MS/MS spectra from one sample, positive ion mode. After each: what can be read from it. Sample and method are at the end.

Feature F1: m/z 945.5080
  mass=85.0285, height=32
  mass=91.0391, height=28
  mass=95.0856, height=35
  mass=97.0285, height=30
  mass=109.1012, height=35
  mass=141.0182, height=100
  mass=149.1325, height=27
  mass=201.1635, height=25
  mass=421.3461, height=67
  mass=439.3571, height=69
Low-mass fragments fit 149.1325 C11H17+, 109.1012 C8H13+, 95.0856 C7H11+, 91.0391 C3H7O3+, 85.0285 C4H5O2+. RT 207 s.

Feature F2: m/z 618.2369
  mass=86.0966, height=16 C5H12N+
  mass=140.0706, height=40 C7H10NO2+
  mass=148.0040, height=100
  mass=148.0758, height=40 C9H10NO+
  mass=287.1387, height=51
  mass=289.1544, height=29
  mass=395.2560, height=28
  mass=484.2491, height=18
  mass=502.2590, height=17
  mass=520.2708, height=23 C26H43NNaO6S+ (H2O4S lost)
C26H45NNaO10S2+; most likely C26H45NO10S2 as [M+Na]+. No structure assigned. Class: Steroids and steroid derivatives. RT 207 s.

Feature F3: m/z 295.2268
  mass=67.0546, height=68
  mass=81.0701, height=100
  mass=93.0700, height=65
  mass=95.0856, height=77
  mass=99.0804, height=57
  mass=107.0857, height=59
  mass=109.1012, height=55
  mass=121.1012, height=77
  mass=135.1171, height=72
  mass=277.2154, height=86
Mass differences fit H2O to 277.2154. Low-mass fragments fit 135.1171 C10H15+, 109.1012 C8H13+, 107.0857 C8H11+, 95.0856 C7H11+, 93.0700 C7H9+, 81.0701 C6H9+, 67.0546 C5H7+. RT 214 s.

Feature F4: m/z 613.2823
  mass=126.0220, height=39 C2H8NO3S+
  mass=180.1018, height=14 C10H14NO2+
  mass=209.1327, height=16
  mass=227.1434, height=15 C16H19O+
  mass=319.2419, height=22
  mass=337.2526, height=48
  mass=462.2675, height=100
  mass=463.2705, height=33
  mass=480.2779, height=31
  mass=498.2885, height=19 C23H48NO6S2+
Tentatively 3-Sulfocholyltaurine, CC(CCC(=O)NCCS(=O)(=O)O)C1CCC2C3C(O)CC4CC(OS(=O)(=O)O)CCC4(C)C3CC(O)C12C or a related isomer (C26H45NO10S2, [M+NH4]+). Class: Steroids and steroid derivatives. RT 216 s.
Possible structures for C26H45NO10S2 [M+NH4]+ (probability): 3-Sulfocholyltaurine, CC(CCC(=O)NCCS(=O)(=O)O)C1CCC2C3C(O)CC4CC(OS(=O)(=O)O)CCC4(C)C3CC(O)C12C (0.28); CC(CCC(=O)NCCS(=O)(=O)O)C1CCC2C3C(OS(=O)(=O)O)CC4CC(O)CCC4(C)C3CC(O)C12C (0.14); CC(CCC(=O)NCCS(=O)(=O)O)C1CCC2C3C(O)CC4CC(O)CCC4(C)C3CC(OS(=O)(=O)O)C12C (in silico) (0.03); something else (0.55)

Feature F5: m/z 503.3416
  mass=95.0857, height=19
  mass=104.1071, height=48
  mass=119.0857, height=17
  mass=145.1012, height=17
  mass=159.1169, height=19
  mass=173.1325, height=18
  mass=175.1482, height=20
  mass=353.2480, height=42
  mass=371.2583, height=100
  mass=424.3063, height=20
Low-mass fragments fit 173.1325 C13H17+, 159.1169 C12H15+, 145.1012 C11H13+, 119.0857 C9H11+, 104.1071 C5H14NO+, 95.0857 C7H11+. Commonly read as 104.1071 (choline), though other structures fit. RT 220 s.

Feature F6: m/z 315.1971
  mass=67.0546, height=45 C5H7+
  mass=69.0702, height=22 C5H9+
  mass=81.0701, height=77 C6H9+
  mass=93.0700, height=23 C7H9+
  mass=95.0856, height=80 C7H11+
  mass=109.1013, height=56 C8H13+
  mass=121.1011, height=23
  mass=123.1169, height=25 C9H15+
  mass=261.2214, height=31
  mass=279.2315, height=100
Best ion formula, uncertain: C20H27O3+. RT 222 s.

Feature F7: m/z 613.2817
  mass=126.0220, height=38 C2H8NO3S+
  mass=208.0636, height=12 C7H14NO4S+
  mass=227.1429, height=14 C16H19O+
  mass=319.2422, height=21
  mass=337.2522, height=43
  mass=338.2564, height=12
  mass=462.2674, height=100
  mass=463.2708, height=30
  mass=480.2780, height=31
  mass=498.2895, height=18 C23H48NO6S2+
Tentatively 3-Sulfocholyltaurine, CC(CCC(=O)NCCS(=O)(=O)O)C1CCC2C3C(O)CC4CC(OS(=O)(=O)O)CCC4(C)C3CC(O)C12C or a related isomer (C26H45NO10S2, [M+NH4]+). Class: Steroids and steroid derivatives. RT 227 s.
Possible structures for C26H45NO10S2 [M+NH4]+ (probability): 3-Sulfocholyltaurine, CC(CCC(=O)NCCS(=O)(=O)O)C1CCC2C3C(O)CC4CC(OS(=O)(=O)O)CCC4(C)C3CC(O)C12C (0.28); CC(CCC(=O)NCCS(=O)(=O)O)C1CCC2C3C(OS(=O)(=O)O)CC4CC(O)CCC4(C)C3CC(O)C12C (0.14); CC(CCC(=O)NCCS(=O)(=O)O)C1CCC2C3C(O)CC4CC(O)CCC4(C)C3CC(OS(=O)(=O)O)C12C (in silico) (0.03); something else (0.55)

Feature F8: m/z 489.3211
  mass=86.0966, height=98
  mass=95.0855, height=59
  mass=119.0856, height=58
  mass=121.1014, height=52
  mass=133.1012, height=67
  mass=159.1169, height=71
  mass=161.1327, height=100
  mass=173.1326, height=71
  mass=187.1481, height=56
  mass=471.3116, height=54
Mass differences fit H2O to 471.3116. Low-mass fragments fit 173.1326 C13H17+, 161.1327 C12H17+, 159.1169 C12H15+, 119.0856 C9H11+, 95.0855 C7H11+, 86.0966 C5H12N+. Commonly read as 86.0966 (leucine or isoleucine immonium), though other structures fit. Tentative formulas, best first: C30H41N4O2+ (score 0.18, explains 100%). RT 233 s.

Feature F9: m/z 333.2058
  mass=81.0701, height=63 C6H9+
  mass=95.0856, height=68 C7H11+
  mass=113.0961, height=41 C7H13O+
  mass=231.1381, height=43 C15H19O2+
  mass=269.1898, height=89 C19H25O+ (CH2O2 + H2O lost)
  mass=279.2315, height=76
  mass=287.2001, height=41 C19H27O2+ (CH2O2 lost)
  mass=297.1844, height=100 C20H25O2+ (2 H2O lost)
  mass=315.1953, height=71 C20H27O3+ (H2O lost)
  mass=333.2050, height=59 C20H29O4+ (precursor)
C20H29O4+; most likely C20H28O4 as [M+H]+. No structure assigned. RT 234 s.
Possible structures for C20H28O4 [M+H]+ (probability): CC(C)(O)c1ccc2c(c1)C(O)CC1C(C)(C(=O)O)CCCC21C (0.10); something else (0.90)

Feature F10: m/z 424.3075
  mass=95.0856, height=17 C7H11+
  mass=245.1543, height=13
  mass=271.1690, height=16
  mass=335.2382, height=38 C24H31O+ (H11NO4 lost)
  mass=336.2411, height=13
  mass=353.2479, height=100 C24H33O2+ (H9NO3 lost)
  mass=354.2513, height=28
  mass=371.2581, height=55 C24H35O3+ (2 H2O + NH3 lost)
  mass=372.2612, height=15
  mass=389.2691, height=22 C24H37O4+ (H2O + NH3 lost)
Likely 7-Ketodeoxycholic acid, CC(CCC(=O)O)C1CCC2C3C(=O)CC4CC(O)CCC4(C)C3CC(O)C12C or a close isomer (C24H38O5, [M+NH4]+). Class: Steroids and steroid derivatives. This scan alone may not settle the call. RT 240 s.
Possible structures for C24H38O5 [M+NH4]+ (probability): 7-Ketodeoxycholic acid, CC(CCC(=O)O)C1CCC2C3C(=O)CC4CC(O)CCC4(C)C3CC(O)C12C (0.46); CC(CCC(=O)O)C1CCC2C3C(=O)CC4CC(O)CCC4(C)C3C(O)CC12C (0.07); CC(CCC(=O)O)C1CCC2C3CCC4CC(O)CC(=O)C4(C)C3CC(O)C12C (0.03); something else (0.44)

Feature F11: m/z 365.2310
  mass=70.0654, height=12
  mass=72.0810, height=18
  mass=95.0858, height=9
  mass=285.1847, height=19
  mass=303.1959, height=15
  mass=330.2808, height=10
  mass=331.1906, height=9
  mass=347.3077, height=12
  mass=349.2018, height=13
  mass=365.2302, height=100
Low-mass fragments fit 95.0858 C7H11+, 72.0810 C4H10N+, 70.0654 C4H8N+. Commonly read as 70.0654 (proline immonium), though other structures fit. RT 246 s.

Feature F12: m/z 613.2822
  mass=86.0965, height=15 C5H12N+
  mass=126.0220, height=36 C2H8NO3S+
  mass=209.1324, height=18
  mass=227.1428, height=17 C16H19O+
  mass=319.2417, height=30
  mass=337.2525, height=46
  mass=462.2671, height=100 C22H40NO9+
  mass=463.2685, height=33
  mass=480.2777, height=34
  mass=481.2780, height=15
Tentatively 3-Sulfocholyltaurine, CC(CCC(=O)NCCS(=O)(=O)O)C1CCC2C3C(O)CC4CC(OS(=O)(=O)O)CCC4(C)C3CC(O)C12C or a related isomer (C26H45NO10S2, [M+NH4]+). Class: Steroids and steroid derivatives. RT 249 s.
Possible structures for C26H45NO10S2 [M+NH4]+ (probability): 3-Sulfocholyltaurine, CC(CCC(=O)NCCS(=O)(=O)O)C1CCC2C3C(O)CC4CC(OS(=O)(=O)O)CCC4(C)C3CC(O)C12C (0.28); CC(CCC(=O)NCCS(=O)(=O)O)C1CCC2C3C(OS(=O)(=O)O)CC4CC(O)CCC4(C)C3CC(O)C12C (0.14); CC(CCC(=O)NCCS(=O)(=O)O)C1CCC2C3C(O)CC4CC(O)CCC4(C)C3CC(OS(=O)(=O)O)C12C (in silico) (0.03); something else (0.55)

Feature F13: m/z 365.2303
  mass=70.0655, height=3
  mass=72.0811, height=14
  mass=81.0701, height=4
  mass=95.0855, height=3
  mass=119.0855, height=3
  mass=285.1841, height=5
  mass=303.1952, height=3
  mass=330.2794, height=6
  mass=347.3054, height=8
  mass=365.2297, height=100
Low-mass fragments fit 119.0855 C9H11+, 95.0855 C7H11+, 81.0701 C6H9+, 72.0811 C4H10N+, 70.0655 C4H8N+. Commonly read as 70.0655 (proline immonium), though other structures fit. RT 257 s.

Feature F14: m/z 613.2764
  mass=126.0220, height=28 C2H8NO3S+
  mass=162.0547, height=32 C9H8NO2+
  mass=208.0627, height=10 C7H14NO4S+
  mass=319.2409, height=30
  mass=337.2531, height=42
  mass=338.2587, height=15
  mass=462.2667, height=100 C22H40NO9+
  mass=463.2735, height=27 C23H43O7S+
  mass=480.2766, height=25
  mass=481.2831, height=10 C23H45O8S+
Tentatively 3-Sulfocholyltaurine, CC(CCC(=O)NCCS(=O)(=O)O)C1CCC2C3C(O)CC4CC(OS(=O)(=O)O)CCC4(C)C3CC(O)C12C or a related isomer (C26H45NO10S2, [M+NH4]+). Class: Steroids and steroid derivatives. RT 263 s.
Possible structures for C26H45NO10S2 [M+NH4]+ (probability): 3-Sulfocholyltaurine, CC(CCC(=O)NCCS(=O)(=O)O)C1CCC2C3C(O)CC4CC(OS(=O)(=O)O)CCC4(C)C3CC(O)C12C (0.14); CC(CCC(=O)NCCS(=O)(=O)O)C1CCC2C3C(OS(=O)(=O)O)CC4CC(O)CCC4(C)C3CC(O)C12C (0.07); CC(CCC(=O)NCCS(=O)(=O)O)C1CCC2C3C(O)CC4CC(O)CCC4(C)C3CC(OS(=O)(=O)O)C12C (in silico) (0.03); something else (0.76)

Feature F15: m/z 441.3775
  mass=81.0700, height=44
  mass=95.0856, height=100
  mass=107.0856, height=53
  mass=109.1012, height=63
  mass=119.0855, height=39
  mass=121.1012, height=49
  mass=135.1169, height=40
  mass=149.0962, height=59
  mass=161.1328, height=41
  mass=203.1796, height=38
Low-mass fragments fit 161.1328 C12H17+, 135.1169 C10H15+, 119.0855 C9H11+, 109.1012 C8H13+, 107.0856 C8H11+, 95.0856 C7H11+, 81.0700 C6H9+. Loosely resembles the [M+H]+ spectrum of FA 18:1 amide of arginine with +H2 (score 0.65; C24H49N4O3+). RT 266 s.

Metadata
Sample origin: Mus musculus
Mass spectrometer: Q Exactive
Preparation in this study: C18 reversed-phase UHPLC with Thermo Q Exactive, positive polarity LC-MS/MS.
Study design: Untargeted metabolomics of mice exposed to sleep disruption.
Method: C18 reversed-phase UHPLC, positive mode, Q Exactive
Strain: C57BL/6N
Treatment: sleep disruption (group not specified)
Project: ONR MouseStudy
